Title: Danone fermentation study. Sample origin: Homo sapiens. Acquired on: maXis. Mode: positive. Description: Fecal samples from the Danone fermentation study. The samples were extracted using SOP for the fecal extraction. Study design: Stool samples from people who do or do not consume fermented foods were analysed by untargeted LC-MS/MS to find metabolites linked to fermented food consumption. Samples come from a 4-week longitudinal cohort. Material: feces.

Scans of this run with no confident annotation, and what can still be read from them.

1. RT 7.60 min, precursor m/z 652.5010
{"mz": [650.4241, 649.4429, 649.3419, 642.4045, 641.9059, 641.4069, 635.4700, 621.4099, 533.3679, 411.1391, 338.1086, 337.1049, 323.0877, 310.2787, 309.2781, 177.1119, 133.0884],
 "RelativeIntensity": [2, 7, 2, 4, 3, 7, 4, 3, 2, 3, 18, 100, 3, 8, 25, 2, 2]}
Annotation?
Composition C34H70NO10+; not identified further.

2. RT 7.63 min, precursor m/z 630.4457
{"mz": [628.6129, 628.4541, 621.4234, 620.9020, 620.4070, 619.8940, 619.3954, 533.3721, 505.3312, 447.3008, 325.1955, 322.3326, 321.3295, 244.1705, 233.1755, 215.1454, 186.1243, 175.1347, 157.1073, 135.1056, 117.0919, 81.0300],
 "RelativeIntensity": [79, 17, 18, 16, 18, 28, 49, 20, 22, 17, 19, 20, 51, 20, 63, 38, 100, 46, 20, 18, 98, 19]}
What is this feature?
By mass alone: 117.0919 C6H13O2+. Formula: undetermined. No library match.

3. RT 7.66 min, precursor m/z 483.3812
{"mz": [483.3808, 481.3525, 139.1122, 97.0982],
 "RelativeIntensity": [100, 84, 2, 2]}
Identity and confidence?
Ion formula probably C30H52NaO3+. A better scan would help confirm this.

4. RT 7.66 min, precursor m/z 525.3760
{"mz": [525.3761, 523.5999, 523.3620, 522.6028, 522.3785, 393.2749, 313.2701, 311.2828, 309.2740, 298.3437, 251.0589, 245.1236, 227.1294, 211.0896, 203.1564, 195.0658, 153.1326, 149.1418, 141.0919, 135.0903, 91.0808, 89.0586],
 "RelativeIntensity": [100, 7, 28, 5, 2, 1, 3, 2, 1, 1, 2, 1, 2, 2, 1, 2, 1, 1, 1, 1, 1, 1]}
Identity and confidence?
Ion formula probably C28H54NaO7+. A better scan would help confirm this.

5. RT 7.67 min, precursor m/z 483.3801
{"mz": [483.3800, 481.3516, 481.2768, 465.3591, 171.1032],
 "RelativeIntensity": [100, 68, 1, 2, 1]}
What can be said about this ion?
Ion formula probably C30H52NaO3+. A better scan would help confirm this.

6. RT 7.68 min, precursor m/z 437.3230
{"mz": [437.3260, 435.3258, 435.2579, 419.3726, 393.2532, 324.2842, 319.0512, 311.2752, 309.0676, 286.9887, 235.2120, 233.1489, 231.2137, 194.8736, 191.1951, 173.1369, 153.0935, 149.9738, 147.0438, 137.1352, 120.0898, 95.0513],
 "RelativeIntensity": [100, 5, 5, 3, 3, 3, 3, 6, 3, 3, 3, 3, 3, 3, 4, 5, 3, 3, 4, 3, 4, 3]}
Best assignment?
Ion formula probably C26H45O5+. A better scan would help confirm this.

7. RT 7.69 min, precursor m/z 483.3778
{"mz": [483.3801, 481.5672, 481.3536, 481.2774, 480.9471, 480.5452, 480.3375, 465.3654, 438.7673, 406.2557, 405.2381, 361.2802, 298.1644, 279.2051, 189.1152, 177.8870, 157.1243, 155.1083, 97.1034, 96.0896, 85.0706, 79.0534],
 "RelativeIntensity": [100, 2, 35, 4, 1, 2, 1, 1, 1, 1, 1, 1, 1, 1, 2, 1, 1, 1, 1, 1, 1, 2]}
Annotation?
Ion formula probably C30H52NaO3+. A better scan would help confirm this.

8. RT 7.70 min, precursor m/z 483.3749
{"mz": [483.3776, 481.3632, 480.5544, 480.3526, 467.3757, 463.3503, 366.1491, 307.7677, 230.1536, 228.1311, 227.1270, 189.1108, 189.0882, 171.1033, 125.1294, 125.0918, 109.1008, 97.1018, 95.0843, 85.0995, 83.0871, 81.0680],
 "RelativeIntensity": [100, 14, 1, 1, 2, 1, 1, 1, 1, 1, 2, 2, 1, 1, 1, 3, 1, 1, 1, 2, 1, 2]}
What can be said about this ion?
By mass alone: 109.1008 C8H13+, 97.1018 C7H13+. Formula: undetermined. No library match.
